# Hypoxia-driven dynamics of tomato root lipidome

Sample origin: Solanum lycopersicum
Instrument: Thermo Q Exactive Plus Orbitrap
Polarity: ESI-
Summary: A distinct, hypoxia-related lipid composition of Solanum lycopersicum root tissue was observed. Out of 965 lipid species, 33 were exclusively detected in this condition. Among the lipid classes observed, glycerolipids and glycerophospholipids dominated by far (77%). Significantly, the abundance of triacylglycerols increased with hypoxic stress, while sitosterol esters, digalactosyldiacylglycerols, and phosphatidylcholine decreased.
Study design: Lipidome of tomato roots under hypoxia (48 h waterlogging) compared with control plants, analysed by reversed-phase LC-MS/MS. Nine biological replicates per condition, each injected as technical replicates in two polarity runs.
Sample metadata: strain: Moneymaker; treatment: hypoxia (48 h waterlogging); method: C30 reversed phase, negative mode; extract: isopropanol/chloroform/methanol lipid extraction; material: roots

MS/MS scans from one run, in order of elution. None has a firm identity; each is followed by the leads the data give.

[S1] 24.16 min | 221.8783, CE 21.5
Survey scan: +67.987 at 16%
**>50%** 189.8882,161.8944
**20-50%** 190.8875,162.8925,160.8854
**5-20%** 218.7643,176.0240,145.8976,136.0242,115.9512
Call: Likely inorganic or metal-containing ion. Estimated probability 0.80.

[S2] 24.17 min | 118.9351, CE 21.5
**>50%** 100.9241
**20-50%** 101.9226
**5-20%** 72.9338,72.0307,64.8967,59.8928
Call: Likely inorganic or metal-containing ion. Estimated probability 0.65. The spectrum may be mixed.

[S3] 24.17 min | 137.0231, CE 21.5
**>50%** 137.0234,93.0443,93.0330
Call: Likely inorganic or metal-containing ion. This scan alone may not settle the call. Estimated probability 0.78. The spectrum may be mixed.

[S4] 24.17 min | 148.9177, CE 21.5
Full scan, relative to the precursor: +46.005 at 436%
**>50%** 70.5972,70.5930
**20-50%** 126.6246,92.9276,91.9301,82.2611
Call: Likely inorganic or metal-containing ion. This scan alone may not settle the call. Estimated probability 0.78.

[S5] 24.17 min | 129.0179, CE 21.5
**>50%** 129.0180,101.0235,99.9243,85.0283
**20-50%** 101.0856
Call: Likely inorganic or metal-containing ion. This scan alone may not settle the call. Estimated probability 0.78. The spectrum may be mixed.

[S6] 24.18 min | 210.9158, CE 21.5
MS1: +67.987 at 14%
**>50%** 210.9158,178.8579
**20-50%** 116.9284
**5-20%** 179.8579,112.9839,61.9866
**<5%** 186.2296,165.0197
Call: Likely inorganic or metal-containing ion. Estimated probability 0.80.

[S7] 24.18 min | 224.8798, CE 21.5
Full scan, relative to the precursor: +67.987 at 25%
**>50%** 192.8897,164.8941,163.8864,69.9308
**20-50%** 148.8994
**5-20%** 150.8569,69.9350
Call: Likely inorganic or metal-containing ion. Estimated probability 0.80.

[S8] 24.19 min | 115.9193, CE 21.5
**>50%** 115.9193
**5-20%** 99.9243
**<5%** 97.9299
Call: Likely inorganic or metal-containing ion. This scan alone may not settle the call. Estimated probability 0.78.

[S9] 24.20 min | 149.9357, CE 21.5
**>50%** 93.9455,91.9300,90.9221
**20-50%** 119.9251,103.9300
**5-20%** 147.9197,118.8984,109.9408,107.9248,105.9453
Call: Likely inorganic or metal-containing ion. Estimated probability 0.80.

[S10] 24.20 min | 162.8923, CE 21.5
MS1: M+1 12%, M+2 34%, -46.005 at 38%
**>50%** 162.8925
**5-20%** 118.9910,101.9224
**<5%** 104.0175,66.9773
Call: Likely inorganic or metal-containing ion. This scan alone may not settle the call. Estimated probability 0.78.

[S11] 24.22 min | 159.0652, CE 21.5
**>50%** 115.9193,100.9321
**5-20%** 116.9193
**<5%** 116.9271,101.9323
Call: Likely inorganic or metal-containing ion. Estimated probability 0.80. The spectrum may be mixed.

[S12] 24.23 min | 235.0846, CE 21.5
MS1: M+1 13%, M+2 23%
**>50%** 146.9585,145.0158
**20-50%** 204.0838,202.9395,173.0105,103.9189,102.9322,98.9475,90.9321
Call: Likely inorganic or metal-containing ion. This scan alone may not settle the call. Estimated probability 0.78.

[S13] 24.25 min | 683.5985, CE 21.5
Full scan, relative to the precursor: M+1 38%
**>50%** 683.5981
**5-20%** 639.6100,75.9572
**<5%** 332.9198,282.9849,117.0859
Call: Likely inorganic or metal-containing ion. Estimated probability 0.65.

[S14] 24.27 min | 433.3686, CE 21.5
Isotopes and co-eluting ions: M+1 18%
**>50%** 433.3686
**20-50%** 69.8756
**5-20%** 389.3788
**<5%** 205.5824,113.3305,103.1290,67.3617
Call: Ion formula C28H49O3-; adduct and structure open. This scan alone may not settle the call.

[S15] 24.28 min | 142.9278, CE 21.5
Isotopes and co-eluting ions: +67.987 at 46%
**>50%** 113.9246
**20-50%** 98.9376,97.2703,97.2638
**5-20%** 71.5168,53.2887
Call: Likely inorganic or metal-containing ion. This scan alone may not settle the call. Estimated probability 0.78.

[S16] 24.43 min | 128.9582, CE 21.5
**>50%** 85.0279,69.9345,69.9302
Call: Likely inorganic or metal-containing ion. Estimated probability 0.80. The spectrum may be mixed.

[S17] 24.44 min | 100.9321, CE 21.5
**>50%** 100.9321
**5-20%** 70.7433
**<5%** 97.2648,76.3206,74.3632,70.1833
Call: Likely inorganic or metal-containing ion. This scan alone may not settle the call. Estimated probability 0.78.

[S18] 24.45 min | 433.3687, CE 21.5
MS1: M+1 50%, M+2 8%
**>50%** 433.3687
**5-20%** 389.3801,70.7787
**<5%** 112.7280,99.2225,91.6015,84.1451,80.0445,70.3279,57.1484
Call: Ion formula C28H49O3-; adduct and structure open. This scan alone may not settle the call.

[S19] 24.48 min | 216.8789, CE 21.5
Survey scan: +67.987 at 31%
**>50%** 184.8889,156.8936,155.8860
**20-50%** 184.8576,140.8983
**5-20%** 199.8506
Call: Likely inorganic or metal-containing ion. Estimated probability 0.80.

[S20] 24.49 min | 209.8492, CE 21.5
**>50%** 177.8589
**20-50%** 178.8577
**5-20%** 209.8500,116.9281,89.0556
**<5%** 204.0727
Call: Likely inorganic or metal-containing ion. This scan alone may not settle the call. Estimated probability 0.78.

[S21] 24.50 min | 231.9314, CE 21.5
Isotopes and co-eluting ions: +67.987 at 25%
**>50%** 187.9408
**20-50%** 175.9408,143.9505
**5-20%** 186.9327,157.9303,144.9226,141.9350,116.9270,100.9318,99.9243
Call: Likely inorganic or metal-containing ion. Estimated probability 0.80.

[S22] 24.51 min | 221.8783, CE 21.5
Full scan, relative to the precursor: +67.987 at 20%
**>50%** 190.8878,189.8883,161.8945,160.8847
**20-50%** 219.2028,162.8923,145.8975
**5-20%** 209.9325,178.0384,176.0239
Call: Likely inorganic or metal-containing ion. Estimated probability 0.80.

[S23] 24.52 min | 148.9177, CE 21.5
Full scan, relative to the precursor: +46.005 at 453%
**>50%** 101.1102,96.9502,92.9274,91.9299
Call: Likely inorganic or metal-containing ion. Estimated probability 0.65.

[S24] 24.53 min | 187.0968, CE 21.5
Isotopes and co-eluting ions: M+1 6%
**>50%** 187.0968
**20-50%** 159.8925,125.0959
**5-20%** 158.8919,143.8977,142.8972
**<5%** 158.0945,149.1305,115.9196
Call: Likely inorganic or metal-containing ion. This scan alone may not settle the call. Estimated probability 0.78.

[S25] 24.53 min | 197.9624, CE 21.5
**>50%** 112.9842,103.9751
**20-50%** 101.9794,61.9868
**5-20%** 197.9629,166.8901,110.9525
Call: Likely inorganic or metal-containing ion. Estimated probability 0.80.

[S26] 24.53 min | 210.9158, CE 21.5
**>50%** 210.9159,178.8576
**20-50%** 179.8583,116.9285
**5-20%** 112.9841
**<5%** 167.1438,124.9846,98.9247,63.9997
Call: Likely inorganic or metal-containing ion. Estimated probability 0.80.

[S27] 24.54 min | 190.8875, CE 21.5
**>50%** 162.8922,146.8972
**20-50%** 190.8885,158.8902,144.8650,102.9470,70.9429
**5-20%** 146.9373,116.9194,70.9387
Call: Likely inorganic or metal-containing ion. Estimated probability 0.80. The spectrum may be mixed.

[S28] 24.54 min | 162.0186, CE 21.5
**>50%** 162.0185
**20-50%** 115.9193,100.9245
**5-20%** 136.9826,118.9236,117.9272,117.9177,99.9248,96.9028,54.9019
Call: Likely inorganic or metal-containing ion. Estimated probability 0.80. The spectrum may be mixed.

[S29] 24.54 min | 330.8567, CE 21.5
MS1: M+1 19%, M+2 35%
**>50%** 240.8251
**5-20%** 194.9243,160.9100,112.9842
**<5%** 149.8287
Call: Likely inorganic or metal-containing ion. This scan alone may not settle the call. Estimated probability 0.78.

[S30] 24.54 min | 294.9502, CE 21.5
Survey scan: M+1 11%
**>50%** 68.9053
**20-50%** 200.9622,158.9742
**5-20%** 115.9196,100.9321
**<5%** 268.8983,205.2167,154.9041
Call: Likely inorganic or metal-containing ion. This scan alone may not settle the call. Estimated probability 0.78.
